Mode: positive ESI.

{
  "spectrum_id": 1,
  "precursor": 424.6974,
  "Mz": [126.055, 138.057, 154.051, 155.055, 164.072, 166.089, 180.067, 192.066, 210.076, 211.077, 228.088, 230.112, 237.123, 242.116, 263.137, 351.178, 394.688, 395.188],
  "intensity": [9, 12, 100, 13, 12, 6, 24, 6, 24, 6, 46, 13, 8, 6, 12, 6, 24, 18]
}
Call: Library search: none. Formula: undetermined. Neutral losses: CH2O to 394.688. By mass alone: 154.051 C7H8NO3+. Retention time: 8.3 min.

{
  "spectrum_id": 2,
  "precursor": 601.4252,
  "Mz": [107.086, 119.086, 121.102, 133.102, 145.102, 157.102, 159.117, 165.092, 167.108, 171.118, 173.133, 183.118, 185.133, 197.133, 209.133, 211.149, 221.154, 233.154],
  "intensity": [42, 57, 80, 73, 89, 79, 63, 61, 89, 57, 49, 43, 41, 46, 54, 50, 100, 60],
  "assignment": ["C8H11+", "C9H11+", "C9H13+", "C10H13+", "C11H13+", "C12H13+", "C12H15+", "C10H13O2+", "C10H15O2+", "C13H15+", "", "C14H15+", "C14H17+", "C15H17+", "", "C16H19+", "", "C15H21O2+"]
}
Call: Ion formula C40H57O4+; adduct and structure open. Class: Prenol lipids. Retention time: 8.4 min.

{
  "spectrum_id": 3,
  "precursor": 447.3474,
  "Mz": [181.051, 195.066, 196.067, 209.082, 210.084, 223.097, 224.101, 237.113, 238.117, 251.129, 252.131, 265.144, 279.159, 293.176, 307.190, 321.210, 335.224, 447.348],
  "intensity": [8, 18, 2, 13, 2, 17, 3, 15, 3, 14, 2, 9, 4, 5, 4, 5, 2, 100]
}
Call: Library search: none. Ranked ion formulas (unconfirmed): C28H47O4+ (65% of fragment height). The first would be C28H46O4 as [M+H]+. Assuming C28H47O4+: assigned ions: 335.224 C20H31O4+, 293.176 C17H25O4+, 265.144 C15H21O4+, 251.129 C14H19O4+, 237.113 C13H17O4+, 223.097 C12H15O4+, 209.082 C11H13O4+, 195.066 C10H11O4+, 181.051 C9H9O4+. Retention time: 8.5 min.

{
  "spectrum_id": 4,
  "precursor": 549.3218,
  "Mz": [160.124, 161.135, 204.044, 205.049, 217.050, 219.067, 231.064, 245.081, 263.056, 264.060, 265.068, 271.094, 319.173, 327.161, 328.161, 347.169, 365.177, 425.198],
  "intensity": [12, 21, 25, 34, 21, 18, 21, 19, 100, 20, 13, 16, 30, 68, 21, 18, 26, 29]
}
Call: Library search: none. Formula: undetermined. Retention time: 8.7 min.

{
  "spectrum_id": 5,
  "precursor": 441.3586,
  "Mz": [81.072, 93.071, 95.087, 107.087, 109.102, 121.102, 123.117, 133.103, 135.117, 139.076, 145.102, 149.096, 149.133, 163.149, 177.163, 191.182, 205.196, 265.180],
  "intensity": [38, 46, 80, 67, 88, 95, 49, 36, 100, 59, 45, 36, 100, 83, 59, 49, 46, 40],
  "assignment": ["", "C7H9+", "", "C8H11+", "C8H13+", "C9H13+", "C9H15+", "", "C10H15+", "C8H11O2+", "C11H13+", "C10H13O+", "C11H17+", "C12H19+", "", "", "C15H25+", ""]
}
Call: Tentative composition C26H49O5+. Retention time: 8.7 min.

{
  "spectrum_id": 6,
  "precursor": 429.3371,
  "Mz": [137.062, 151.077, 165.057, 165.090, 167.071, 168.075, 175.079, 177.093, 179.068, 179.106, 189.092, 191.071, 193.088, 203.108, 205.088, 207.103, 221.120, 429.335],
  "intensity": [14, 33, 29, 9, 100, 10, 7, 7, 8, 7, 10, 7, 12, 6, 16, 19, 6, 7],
  "assignment": ["", "C9H11O2+", "", "", "C9H11O3+", "", "", "C11H13O2+", "", "", "C12H13O2+", "C11H11O3+", "C11H13O3+", "C13H15O2+", "C12H13O3+", "C12H15O3+", "", "C28H45O3+ (precursor)"]
}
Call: Tentative composition C28H45O3+. Class: Prenol lipids. Retention time: 8.9 min.

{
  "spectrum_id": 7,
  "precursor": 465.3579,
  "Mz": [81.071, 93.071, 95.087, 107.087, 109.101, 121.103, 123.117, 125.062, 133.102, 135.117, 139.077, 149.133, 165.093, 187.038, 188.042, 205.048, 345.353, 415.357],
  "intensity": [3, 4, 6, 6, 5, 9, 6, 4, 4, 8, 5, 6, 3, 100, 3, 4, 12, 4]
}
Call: Tentative composition C28H49O5+. Retention time: 8.9 min.

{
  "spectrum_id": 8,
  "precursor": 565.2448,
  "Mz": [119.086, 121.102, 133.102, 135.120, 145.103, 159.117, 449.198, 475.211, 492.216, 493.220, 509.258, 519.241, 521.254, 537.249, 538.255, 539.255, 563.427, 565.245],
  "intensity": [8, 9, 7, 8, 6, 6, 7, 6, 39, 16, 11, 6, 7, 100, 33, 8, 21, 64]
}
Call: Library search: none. Formula: undetermined. By mass alone: 145.103 C11H13+, 133.102 C10H13+, 121.102 C9H13+, 119.086 C9H11+. Retention time: 8.9 min.

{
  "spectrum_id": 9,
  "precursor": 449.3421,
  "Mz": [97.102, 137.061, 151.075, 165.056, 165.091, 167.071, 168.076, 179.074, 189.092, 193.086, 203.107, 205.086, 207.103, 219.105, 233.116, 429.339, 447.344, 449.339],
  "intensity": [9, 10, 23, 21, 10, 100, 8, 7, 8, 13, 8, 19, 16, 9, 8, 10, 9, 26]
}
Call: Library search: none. Formula: undetermined. Neutral losses: HF to 429.339. By mass alone: 97.102 C7H13+. Retention time: 9.0 min.

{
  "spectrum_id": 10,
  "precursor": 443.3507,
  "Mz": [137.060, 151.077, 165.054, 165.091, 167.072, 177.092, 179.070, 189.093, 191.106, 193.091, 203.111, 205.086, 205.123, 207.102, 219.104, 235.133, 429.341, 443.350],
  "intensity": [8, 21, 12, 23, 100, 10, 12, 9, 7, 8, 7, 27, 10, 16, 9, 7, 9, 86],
  "assignment": ["C8H9O2+", "C9H11O2+", "", "", "C9H11O3+", "C11H13O2+", "", "", "C10H16NaO2+", "", "", "C10H14NaO3+", "C13H17O2+", "", "", "", "", ""]
}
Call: Tentative composition C27H48NaO3+. This ion alone may not settle the call. Retention time: 9.0 min.

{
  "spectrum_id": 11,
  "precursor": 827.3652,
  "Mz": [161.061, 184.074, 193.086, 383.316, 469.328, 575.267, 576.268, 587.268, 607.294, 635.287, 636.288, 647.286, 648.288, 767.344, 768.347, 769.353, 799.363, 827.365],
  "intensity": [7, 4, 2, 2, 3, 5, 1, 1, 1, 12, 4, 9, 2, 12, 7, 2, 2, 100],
  "assignment": ["C10H9O2+", "C10H11NNaO+", "", "", "", "", "", "", "", "C35H40N4NaO6+", "", "", "", "C44H48N4NaO7+", "", "", "", "C46H52N4NaO9+ (precursor)"]
}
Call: Tentative composition C46H52N4NaO9+. Retention time: 9.0 min.

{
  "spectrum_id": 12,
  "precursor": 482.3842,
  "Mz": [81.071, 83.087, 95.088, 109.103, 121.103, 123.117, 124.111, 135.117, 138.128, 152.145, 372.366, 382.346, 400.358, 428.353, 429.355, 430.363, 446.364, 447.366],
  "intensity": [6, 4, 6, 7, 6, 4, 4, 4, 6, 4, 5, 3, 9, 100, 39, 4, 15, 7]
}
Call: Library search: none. Formula: undetermined. Neutral losses: 2 H2O to 446.364, 3 H2O to 428.353. By mass alone: 138.128 C9H16N+, 81.071 C6H9+. Retention time: 9.2 min.

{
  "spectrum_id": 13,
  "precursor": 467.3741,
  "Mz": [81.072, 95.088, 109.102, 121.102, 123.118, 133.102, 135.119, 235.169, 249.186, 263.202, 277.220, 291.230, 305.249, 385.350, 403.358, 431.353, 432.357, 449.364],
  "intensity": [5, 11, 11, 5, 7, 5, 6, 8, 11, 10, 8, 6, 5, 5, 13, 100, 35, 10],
  "assignment": ["", "", "C8H13+", "C9H13+", "C9H15+", "C10H13+", "", "", "C16H25O2+", "C17H27O2+", "", "", "C20H33O2+", "C27H45O+", "C27H47O2+", "C28H47O3+", "", "C28H49O4+"]
}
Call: Tentative composition C28H51O5+. Retention time: 9.5 min.

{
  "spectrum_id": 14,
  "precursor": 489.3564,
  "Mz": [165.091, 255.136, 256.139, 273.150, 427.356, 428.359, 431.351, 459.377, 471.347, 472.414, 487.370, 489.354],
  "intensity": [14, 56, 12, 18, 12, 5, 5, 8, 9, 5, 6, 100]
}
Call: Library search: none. Formula: undetermined. Neutral losses: H2O to 471.347. Retention time: 9.5 min.

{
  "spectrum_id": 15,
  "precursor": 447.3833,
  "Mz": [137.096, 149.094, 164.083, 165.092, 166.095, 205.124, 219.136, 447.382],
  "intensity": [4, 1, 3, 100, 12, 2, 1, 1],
  "assignment": ["C9H13O+", "", "", "C10H13O2+", "", "", "", "C29H51O3+ (precursor)"]
}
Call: Tentative composition C29H51O3+. This ion alone may not settle the call. Retention time: 9.5 min.

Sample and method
Source given for the study: food metagenome
Acquired on: maXis
Method: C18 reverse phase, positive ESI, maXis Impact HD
Extract: ethanol-water
Material: food
Study: GFOP - Food - Plate1-26;28
Keywords: Food, Global FoodOmics, GFOP, Beverage
Repository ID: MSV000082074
